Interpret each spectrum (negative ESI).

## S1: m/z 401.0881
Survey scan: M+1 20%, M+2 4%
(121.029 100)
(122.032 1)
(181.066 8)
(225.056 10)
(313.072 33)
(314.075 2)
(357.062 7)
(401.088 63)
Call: Ion formula probably C20H17O9-. Estimated probability 0.56. RT = 11.2 min CE 30.
Possible structures for C20H18O9 [M-H]- (probability): O=C(O)c1ccc(C(=O)OCCOC(=O)c2ccc(C(=O)OCCO)cc2)cc1: 26%; O=C(OCCO)c1ccc(C(=O)OC(=O)c2ccc(C(=O)OCCO)cc2)cc1 (in silico): 4%; O=C(O)c1ccc(C(=O)OCCOCCOC(=O)c2ccc(C(=O)O)cc2)cc1: 3%; other: 67%

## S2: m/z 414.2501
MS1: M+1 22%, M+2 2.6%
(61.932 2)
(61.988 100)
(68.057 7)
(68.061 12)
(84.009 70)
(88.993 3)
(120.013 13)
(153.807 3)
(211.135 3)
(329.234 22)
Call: Fragment formulas: 329.234 C18H33O5-, 84.009 C3H2NO2-. Ion formula probably C21H36NO7-. Estimated probability 0.53. RT = 11.3 min CE 30.

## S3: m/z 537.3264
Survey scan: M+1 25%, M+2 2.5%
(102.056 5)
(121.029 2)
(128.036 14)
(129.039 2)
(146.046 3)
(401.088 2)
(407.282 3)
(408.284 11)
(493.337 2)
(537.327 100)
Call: Composition C29H46NO8-; not identified further. Likely class: Steroids and steroid derivatives. What was isolated is the M+1 isotope of that ion. Estimated probability 0.98. RT = 11.4 min CE 30.

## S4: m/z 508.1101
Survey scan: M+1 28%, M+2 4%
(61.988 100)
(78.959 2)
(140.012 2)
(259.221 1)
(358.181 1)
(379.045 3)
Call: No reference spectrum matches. Candidate ion formulas, none certain: C26H24NO6P2- (score 0.31, explains 93%); C14H28N3O13P2- (score 0.12, explains 93%). RT = 11.4 min CE 30.

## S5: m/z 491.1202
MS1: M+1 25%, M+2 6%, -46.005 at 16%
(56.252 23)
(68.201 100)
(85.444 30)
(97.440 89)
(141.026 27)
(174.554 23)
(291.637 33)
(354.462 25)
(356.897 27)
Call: Ion formula probably C23H23O12-. A better scan would help confirm this. Some main peaks are unassigned, so the spectrum may be mixed. RT = 11.4 min CE 30.

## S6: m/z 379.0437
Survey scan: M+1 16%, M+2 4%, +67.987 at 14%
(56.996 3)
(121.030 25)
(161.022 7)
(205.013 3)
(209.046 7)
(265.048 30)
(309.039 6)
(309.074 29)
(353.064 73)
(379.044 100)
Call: Composition C18H12NaO8-; not identified further. Another ion of the same compound would help confirm this. RT = 11.3 min CE 30.

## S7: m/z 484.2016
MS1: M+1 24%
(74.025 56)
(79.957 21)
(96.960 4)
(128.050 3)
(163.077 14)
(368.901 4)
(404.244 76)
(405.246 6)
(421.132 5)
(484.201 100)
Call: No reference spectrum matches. Candidate ion formulas, none certain: C23H34NO8S- (score 0.53, explains 83%). The first would be C23H35NO8S as [M-H]-. Assuming C23H34NO8S-: main product ions: 404.244 C23H34NO5-, 163.077 C10H11O2-, 74.025 C2H4NO2-. Mass differences fit SO3 to 404.244. RT = 11.4 min CE 30.

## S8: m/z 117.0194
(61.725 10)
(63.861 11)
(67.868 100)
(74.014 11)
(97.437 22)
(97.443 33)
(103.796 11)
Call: Composition C4H5O4-; not identified further. Possibly formed in the source. Some main peaks are unassigned, so the spectrum may be mixed. The spectrum may be mixed. RT = 11.4 min CE 30.

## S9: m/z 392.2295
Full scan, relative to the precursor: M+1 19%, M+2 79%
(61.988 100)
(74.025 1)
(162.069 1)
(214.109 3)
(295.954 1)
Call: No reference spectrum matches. Candidate ion formulas, none certain: C18H34NO8- (score 0.81, explains 93%). RT = 11.3 min CE 30.

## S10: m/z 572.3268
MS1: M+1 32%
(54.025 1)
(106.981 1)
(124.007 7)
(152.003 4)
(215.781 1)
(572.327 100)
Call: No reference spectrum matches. Candidate ion formulas, none certain: C29H50NO8S- (score 0.60, explains 76%). The first would be C29H51NO8S as [M-H]-. Assuming C29H50NO8S-: fragment formulas: 152.003 C3H6NO4S-, 124.007 C2H6NO3S-, 106.981 C2H3O3S-. RT = 11.4 min CE 30.

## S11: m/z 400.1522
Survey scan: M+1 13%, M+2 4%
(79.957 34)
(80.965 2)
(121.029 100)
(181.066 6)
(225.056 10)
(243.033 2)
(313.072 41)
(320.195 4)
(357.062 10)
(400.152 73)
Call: Ion C19H27O7S-, likely [M-H]- of C19H28O7S; structure open. Likely class: Benzopyrans. What was isolated is the M+1 isotope of that ion. Estimated probability 0.92. RT = 11.4 min CE 30.

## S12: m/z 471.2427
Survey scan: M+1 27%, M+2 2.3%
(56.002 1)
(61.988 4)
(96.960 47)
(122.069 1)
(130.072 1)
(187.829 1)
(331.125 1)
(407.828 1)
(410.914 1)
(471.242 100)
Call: Ion C24H39O7S-, likely [M-H]- of C24H40O7S; structure open. Likely class: Steroids and steroid derivatives. Estimated probability 0.85. RT = 11.2 min CE 30.
Possible structures for C24H40O7S [M-H]- (probability): Ursodeoxycholic acid 3-sulfate, CC(CCC(=O)O)C1CCC2C3C(O)CC4CC(OS(=O)(=O)O)CCC4(C)C3CCC12C: 20%; Chenodeoxycholic acid sulfate, CC(CCC(=O)O)C1CCC2C3C(OS(=O)(=O)O)CC4CC(O)CCC4(C)C3CCC12C: 8%; deoxycholic acid sulfate, CC(CCC(=O)OS(=O)(=O)O)C1CCC2C3C(O)CC4CCCCC4(C)C3CC(O)C12C: 7%; CC(CCC(=O)O)C1CCC2C3CCC4CC(OS(=O)(=O)O)CCC4(C)C3CC(O)C12C: 4%; other: 61%

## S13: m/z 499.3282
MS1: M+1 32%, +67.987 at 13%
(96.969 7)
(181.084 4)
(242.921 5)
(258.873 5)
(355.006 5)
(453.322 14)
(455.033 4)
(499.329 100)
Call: Ion formula probably C27H47O8-. RT = 11.4 min CE 30.

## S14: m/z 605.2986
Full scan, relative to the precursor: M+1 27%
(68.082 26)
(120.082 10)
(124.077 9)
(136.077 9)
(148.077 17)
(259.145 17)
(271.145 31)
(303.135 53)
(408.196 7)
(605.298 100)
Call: Ion formula probably C30H46NaO11-. Another ion of the same compound would help confirm this. RT = 11.4 min CE 30.

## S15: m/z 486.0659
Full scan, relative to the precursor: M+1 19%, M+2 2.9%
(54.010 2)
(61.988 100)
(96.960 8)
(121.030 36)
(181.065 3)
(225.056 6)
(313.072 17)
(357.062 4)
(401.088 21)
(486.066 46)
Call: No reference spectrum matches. Candidate ion formulas, none certain: C18H20N3O9S2- (score 0.22, explains 90%). RT = 11.3 min CE 30.

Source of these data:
Instrument: Thermo Scientific Q Exactive Plus
